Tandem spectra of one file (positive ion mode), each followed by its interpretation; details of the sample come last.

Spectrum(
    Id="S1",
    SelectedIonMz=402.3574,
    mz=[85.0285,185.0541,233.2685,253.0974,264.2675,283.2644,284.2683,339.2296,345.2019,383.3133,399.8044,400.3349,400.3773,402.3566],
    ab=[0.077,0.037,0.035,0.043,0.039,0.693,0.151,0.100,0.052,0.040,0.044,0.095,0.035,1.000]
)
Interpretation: Ion formula probably C23H48NO4+. (p = 0.55). Retention time: 8.6 min.

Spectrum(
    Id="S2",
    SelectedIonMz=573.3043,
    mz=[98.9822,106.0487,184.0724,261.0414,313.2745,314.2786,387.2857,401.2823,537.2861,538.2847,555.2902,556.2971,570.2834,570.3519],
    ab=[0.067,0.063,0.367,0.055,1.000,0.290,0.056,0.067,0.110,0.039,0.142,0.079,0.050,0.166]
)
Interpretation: Mass differences fit 2 H2O to 537.2861. Small ions: 106.0487 C3H8NO3+. Retention time: 8.2 min.

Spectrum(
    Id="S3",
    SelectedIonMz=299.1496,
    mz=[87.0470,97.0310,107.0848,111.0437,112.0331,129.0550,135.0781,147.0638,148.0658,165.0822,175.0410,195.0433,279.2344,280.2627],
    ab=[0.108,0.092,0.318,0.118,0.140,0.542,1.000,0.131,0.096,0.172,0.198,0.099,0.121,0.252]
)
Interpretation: Ion formula probably C15H23O6+. Another ion of the same compound would help confirm this. Some main peaks are unassigned, so the spectrum may be mixed. Retention time: 7.4 min.

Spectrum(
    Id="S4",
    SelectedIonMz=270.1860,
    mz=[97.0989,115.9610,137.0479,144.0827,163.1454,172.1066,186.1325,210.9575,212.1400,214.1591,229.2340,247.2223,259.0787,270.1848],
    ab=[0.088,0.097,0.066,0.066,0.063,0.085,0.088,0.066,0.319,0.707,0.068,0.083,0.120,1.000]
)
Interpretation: Likely formula C18H23NO ([M+H]+, ion C18H24NO+). Retention time: 8.9 min.

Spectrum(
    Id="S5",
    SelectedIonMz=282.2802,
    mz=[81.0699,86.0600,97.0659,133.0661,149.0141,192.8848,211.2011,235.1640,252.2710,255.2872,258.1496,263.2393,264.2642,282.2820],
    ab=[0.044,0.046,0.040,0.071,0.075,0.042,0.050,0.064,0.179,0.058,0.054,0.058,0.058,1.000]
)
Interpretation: Mass differences fit CH2O to 252.2710. Small ions: 97.0659 C6H9O+, 86.0600 C4H8NO+, 81.0699 C6H9+. Retention time: 7.8 min.

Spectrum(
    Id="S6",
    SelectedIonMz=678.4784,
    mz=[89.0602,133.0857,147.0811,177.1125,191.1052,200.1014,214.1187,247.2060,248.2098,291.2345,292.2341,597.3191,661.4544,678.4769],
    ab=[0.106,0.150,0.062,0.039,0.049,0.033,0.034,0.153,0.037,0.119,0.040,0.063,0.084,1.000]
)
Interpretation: Mass differences fit NH3 to 661.4544. Main product ions: 247.2060 C17H27O+, 133.0857 C6H13O3+. Likely formula C35H64O11 ([M+NH4]+, ion C35H68NO11+). (p = 0.74). Retention time: 9.0 min.
Candidates for C35H64O11 [M+NH4]+, with the chance of each: CCCCCCCCCc1ccc(OCCOCCOCCOCCOCCOCCOCCOCCOCCOCCO)cc1 0.43; CCCCCCCCCc1ccccc1OCCOCCOCCOCCOCCOCCOCCOCCOCCOCCO 0.08; CC(C)CCCCCCc1ccc(OCCOCCOCCOCCOCCOCCOCCOCCOCCOCCO)cc1 0.04; not listed 0.45

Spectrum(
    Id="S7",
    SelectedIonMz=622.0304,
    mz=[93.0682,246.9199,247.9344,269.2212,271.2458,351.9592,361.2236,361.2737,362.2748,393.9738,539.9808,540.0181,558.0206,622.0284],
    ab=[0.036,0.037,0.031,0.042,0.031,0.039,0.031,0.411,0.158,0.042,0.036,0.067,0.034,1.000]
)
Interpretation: Unknown. Retention time: 7.7 min.

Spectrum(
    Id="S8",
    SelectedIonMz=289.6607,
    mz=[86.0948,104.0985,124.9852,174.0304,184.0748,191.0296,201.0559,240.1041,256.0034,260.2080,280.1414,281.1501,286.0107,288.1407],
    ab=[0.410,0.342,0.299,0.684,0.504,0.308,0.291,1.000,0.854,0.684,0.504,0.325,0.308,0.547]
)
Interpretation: Unassigned. Retention time: 8.5 min.

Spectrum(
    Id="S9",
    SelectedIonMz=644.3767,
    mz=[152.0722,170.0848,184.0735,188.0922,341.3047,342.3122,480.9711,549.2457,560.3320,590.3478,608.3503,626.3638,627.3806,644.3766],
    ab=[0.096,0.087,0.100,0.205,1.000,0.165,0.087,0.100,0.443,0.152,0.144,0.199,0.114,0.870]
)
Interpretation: Mass differences fit H2O to 626.3638, 3 H2O to 590.3478. Ion formula probably C29H59NO12P+. (p = 0.56). Retention time: 8.8 min.
Candidates for C29H58NO12P [M+H]+, with the chance of each: CCCCCCCCCCCCCCCCCC(=O)OCC(O)COP(=O)(O)OCCNCC1(O)OCC(O)C(O)C1O 0.22; CCCCCCCCCCCCCCCCCC(=O)OC(CO)COP(=O)(O)OCCNCC1(O)OCC(O)C(O)C1O 0.16; not listed 0.62

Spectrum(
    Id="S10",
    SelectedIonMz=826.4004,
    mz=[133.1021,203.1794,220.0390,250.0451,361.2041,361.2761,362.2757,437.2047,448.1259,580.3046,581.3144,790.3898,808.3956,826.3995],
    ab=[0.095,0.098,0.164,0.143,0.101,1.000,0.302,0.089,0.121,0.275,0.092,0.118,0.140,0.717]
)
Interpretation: Small ions: 133.1021 C10H13+. Retention time: 7.5 min.

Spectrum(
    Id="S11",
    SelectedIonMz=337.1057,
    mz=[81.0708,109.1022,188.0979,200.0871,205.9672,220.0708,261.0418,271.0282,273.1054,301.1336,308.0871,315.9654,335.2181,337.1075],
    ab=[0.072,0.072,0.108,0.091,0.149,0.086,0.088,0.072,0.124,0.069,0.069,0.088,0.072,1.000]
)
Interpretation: Small ions: 109.1022 C8H13+, 81.0708 C6H9+. Retention time: 7.9 min.

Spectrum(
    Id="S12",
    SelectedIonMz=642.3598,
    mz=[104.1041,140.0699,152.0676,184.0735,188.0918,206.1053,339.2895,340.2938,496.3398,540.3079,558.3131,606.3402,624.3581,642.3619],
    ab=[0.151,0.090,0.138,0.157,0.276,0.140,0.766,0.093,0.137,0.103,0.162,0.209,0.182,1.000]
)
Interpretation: Mass differences fit 2 H2O to 606.3402. Retention time: 8.3 min.

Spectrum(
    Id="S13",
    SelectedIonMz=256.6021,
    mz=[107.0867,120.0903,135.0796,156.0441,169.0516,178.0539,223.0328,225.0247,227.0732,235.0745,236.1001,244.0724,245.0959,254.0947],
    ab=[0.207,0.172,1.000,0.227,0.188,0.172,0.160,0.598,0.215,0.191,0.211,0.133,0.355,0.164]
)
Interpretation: Unassigned. Retention time: 7.3 min.

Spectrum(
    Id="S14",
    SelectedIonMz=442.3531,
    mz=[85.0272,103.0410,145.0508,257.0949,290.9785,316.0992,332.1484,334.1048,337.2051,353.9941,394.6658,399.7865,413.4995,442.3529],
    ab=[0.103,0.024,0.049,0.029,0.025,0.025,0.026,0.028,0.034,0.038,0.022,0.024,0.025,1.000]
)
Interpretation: Ion formula probably C25H48NO5+. A better scan would help confirm this. Retention time: 8.1 min.

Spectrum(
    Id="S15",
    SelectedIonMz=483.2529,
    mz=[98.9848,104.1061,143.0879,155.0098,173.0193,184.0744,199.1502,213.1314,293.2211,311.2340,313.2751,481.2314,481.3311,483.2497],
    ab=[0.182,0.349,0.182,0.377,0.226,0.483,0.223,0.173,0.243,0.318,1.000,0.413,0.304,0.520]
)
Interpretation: Small ions: 104.1061 C5H14NO+. Commonly read as 104.1061 (choline), though other structures fit. Retention time: 8.6 min.

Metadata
Organism or sample type: Mus musculus
MS platform: maXis
Preparation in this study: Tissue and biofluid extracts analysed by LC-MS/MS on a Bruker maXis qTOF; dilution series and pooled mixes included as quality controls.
Material: fetal liver
Treatment: poly I:C, Streptococcus
Project: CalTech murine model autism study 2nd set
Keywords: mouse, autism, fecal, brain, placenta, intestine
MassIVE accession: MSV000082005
